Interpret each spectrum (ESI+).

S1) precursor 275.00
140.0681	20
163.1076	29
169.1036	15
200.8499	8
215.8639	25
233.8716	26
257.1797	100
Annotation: Likely inorganic or metal-containing ion. A better scan would help confirm this. Retention 18.7 min.

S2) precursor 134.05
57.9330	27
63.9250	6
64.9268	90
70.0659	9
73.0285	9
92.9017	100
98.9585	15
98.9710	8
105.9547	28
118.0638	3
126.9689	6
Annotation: Likely inorganic or metal-containing ion. Retention 18.7 min.

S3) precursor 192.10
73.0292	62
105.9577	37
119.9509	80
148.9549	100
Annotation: Likely inorganic or metal-containing ion. A better scan would help confirm this. Retention 18.7 min.

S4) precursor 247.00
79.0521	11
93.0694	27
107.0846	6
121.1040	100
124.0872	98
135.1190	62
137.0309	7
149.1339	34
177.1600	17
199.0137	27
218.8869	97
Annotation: Likely inorganic or metal-containing ion. A better scan would help confirm this. Retention 18.8 min.

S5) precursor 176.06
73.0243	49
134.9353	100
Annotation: Likely inorganic or metal-containing ion. A better scan would help confirm this. Retention 18.8 min.

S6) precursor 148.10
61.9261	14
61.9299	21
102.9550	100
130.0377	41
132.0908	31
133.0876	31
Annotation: Likely inorganic or metal-containing ion. A better scan would help confirm this. Retention 18.8 min.

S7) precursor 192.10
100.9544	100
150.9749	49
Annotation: Likely inorganic or metal-containing ion. A better scan would help confirm this. Retention 18.8 min.

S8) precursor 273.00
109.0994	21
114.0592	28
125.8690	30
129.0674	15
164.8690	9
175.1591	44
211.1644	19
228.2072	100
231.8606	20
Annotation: Likely inorganic or metal-containing ion. A better scan would help confirm this. Retention 18.9 min.

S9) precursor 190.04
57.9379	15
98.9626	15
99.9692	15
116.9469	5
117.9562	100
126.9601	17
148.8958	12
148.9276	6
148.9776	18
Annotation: Likely inorganic or metal-containing ion. A better scan would help confirm this. Retention 18.9 min.

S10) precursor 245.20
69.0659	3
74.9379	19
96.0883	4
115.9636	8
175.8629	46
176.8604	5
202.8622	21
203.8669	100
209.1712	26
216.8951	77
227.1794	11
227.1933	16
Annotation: Likely inorganic or metal-containing ion. A better scan would help confirm this. Retention 18.9 min.

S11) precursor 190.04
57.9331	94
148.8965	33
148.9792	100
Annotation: Likely inorganic or metal-containing ion. A better scan would help confirm this. Retention 18.9 min.

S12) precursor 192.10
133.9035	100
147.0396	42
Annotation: Likely inorganic or metal-containing ion. A better scan would help confirm this. Retention 18.9 min.

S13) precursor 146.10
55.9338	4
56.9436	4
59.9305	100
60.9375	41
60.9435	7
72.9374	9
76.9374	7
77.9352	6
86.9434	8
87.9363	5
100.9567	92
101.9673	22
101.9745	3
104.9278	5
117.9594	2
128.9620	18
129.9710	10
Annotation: Likely inorganic or metal-containing ion. Retention 18.9 min.

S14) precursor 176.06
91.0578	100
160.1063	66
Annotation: Likely inorganic or metal-containing ion. A better scan would help confirm this. Retention 19.0 min.

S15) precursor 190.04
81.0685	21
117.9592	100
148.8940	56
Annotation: Likely inorganic or metal-containing ion. A better scan would help confirm this. Retention 19.0 min.

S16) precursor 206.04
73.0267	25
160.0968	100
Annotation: Likely inorganic or metal-containing ion. A better scan would help confirm this. Retention 19.0 min.

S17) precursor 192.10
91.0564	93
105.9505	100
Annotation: Likely inorganic or metal-containing ion. A better scan would help confirm this. Retention 19.0 min.

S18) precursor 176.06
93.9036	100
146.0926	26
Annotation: Likely inorganic or metal-containing ion. A better scan would help confirm this. Retention 19.0 min.

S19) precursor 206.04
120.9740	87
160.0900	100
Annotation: Likely inorganic or metal-containing ion. A better scan would help confirm this. Retention 19.0 min.

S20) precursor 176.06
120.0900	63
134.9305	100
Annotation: Likely inorganic or metal-containing ion. A better scan would help confirm this. Retention 19.0 min.

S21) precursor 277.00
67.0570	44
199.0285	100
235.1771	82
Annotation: Likely inorganic or metal-containing ion. A better scan would help confirm this. Retention 19.1 min.

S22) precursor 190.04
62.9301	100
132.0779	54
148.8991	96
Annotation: Likely inorganic or metal-containing ion. A better scan would help confirm this. Retention 19.1 min.

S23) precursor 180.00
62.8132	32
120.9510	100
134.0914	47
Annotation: Likely inorganic or metal-containing ion. A better scan would help confirm this. Retention 19.1 min.

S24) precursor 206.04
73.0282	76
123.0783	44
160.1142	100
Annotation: Likely inorganic or metal-containing ion. A better scan would help confirm this. Retention 19.1 min.

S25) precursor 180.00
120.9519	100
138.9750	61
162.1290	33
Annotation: Likely inorganic or metal-containing ion. A better scan would help confirm this. Retention 19.2 min.

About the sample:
Source: Mus musculus
MS platform: ABI Sciex 5600 TripleTOF
Run details: material: serum; genotype: Ahr knockout (Ahr-/-); treatment: none (chow diet); chromatography: Reversed phase; ACQUITY UPLC BEH C18 (100 x 2.1mm,1.7um)
Study: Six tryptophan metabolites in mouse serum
